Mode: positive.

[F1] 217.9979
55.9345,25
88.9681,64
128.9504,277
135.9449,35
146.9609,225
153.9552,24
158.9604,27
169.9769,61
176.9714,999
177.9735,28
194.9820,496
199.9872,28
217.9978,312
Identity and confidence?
Likely inorganic or metal-containing ion. Eluted at 742 s.

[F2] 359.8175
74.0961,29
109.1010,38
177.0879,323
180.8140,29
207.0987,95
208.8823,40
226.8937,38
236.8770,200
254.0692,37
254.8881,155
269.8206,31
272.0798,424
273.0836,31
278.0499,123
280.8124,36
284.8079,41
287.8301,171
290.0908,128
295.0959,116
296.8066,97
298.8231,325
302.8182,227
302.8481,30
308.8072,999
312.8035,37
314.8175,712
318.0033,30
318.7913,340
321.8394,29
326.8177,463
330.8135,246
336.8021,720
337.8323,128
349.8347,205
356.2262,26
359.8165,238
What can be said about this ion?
Likely inorganic or metal-containing ion. Eluted at 742 s.

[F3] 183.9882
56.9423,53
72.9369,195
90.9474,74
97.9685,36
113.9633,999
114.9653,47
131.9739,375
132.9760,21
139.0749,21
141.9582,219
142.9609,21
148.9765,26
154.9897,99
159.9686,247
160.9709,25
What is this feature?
Likely inorganic or metal-containing ion. Eluted at 742 s.

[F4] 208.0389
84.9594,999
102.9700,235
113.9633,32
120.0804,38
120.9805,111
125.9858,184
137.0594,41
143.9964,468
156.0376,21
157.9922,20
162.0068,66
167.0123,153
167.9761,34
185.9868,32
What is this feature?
Probably not a sample metabolite as such: calcium adduct ion, CaC7H10N3O2+. Eluted at 742 s.

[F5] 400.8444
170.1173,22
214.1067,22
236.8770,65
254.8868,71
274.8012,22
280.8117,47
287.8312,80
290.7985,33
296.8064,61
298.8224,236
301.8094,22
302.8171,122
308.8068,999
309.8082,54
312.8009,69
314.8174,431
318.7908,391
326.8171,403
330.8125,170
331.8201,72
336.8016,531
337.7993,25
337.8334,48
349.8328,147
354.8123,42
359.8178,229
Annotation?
Likely inorganic or metal-containing ion. Eluted at 741 s.

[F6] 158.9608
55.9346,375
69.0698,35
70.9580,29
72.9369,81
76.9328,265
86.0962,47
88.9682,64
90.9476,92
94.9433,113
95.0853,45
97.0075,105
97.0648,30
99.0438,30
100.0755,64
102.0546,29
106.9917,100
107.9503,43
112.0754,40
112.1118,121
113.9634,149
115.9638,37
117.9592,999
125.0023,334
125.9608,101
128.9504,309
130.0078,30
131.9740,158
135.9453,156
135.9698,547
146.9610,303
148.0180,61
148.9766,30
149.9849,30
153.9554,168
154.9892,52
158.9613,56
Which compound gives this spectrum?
Likely inorganic or metal-containing ion. Eluted at 741 s.

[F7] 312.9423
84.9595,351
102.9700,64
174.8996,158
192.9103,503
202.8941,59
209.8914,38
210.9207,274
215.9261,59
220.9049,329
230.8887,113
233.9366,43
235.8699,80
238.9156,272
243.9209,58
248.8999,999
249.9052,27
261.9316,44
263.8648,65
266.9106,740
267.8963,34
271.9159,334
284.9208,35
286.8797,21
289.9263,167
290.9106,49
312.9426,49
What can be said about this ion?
Likely inorganic or metal-containing ion. Eluted at 743 s.

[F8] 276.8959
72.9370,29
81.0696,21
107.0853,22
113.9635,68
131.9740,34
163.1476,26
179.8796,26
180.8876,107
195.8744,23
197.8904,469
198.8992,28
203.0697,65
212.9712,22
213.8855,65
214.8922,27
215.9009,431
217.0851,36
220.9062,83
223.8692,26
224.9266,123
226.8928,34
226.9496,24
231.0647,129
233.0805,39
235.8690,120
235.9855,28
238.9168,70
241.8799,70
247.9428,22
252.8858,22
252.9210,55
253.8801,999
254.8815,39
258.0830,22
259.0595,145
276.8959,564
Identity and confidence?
Likely inorganic or metal-containing ion. Eluted at 743 s.

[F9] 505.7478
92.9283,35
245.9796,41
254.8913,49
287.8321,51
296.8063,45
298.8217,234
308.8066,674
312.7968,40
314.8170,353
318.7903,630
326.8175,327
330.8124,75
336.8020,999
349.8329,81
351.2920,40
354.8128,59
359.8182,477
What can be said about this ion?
Likely inorganic or metal-containing ion. Eluted at 741 s.

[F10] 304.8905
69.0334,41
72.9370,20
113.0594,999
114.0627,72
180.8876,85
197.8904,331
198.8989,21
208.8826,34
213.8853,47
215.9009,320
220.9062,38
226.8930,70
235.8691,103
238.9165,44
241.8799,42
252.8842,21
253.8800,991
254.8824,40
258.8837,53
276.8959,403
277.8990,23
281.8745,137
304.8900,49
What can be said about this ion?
Likely inorganic or metal-containing ion. Eluted at 744 s.

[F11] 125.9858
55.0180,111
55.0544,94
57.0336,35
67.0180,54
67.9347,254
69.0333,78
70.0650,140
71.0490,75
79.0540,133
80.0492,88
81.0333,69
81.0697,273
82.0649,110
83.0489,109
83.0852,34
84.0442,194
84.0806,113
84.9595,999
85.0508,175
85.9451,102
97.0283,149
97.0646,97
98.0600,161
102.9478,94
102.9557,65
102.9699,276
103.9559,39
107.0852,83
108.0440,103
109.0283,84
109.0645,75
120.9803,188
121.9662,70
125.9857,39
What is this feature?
No confident formula. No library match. Eluted at 744 s.

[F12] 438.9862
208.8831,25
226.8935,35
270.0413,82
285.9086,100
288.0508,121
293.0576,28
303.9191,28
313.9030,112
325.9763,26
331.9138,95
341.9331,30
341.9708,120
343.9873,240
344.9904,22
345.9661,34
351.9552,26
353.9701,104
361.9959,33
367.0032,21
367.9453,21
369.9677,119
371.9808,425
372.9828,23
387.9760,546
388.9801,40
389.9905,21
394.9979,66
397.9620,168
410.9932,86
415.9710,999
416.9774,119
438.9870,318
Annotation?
Likely inorganic or metal-containing ion. Eluted at 746 s.

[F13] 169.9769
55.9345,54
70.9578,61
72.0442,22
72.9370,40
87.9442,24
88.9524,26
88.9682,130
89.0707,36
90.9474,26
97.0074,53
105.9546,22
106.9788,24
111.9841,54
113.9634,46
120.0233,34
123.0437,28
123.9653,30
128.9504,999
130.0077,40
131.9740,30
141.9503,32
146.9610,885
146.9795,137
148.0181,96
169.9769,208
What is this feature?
Likely inorganic or metal-containing ion. Eluted at 743 s.

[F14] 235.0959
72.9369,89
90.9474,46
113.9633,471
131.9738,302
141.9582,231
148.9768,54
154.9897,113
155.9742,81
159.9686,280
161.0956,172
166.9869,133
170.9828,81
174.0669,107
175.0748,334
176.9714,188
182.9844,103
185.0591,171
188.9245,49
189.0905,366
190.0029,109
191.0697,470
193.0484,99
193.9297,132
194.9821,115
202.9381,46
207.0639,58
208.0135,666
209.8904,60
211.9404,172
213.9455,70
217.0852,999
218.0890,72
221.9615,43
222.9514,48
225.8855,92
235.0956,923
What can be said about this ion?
Composition C13H15O4+; not identified further. Eluted at 744 s.

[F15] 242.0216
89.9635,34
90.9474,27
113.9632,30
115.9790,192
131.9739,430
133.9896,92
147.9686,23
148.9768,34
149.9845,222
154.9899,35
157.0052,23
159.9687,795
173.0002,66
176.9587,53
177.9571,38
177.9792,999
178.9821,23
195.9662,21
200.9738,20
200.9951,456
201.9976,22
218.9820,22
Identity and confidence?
Likely inorganic or metal-containing ion. Eluted at 744 s.

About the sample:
Organism or sample type: Alternaria
Acquired on: Q Exactive
Study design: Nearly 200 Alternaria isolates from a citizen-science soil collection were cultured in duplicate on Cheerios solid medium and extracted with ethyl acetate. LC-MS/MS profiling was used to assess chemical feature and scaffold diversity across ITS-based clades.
Material: fungal culture extract
Method: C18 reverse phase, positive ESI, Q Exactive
Time: 3 weeks
Extract: ethyl acetate
Data set: Chemical and Genetic Fungal Diversity
Keywords: LCMS, ALTERNARIA
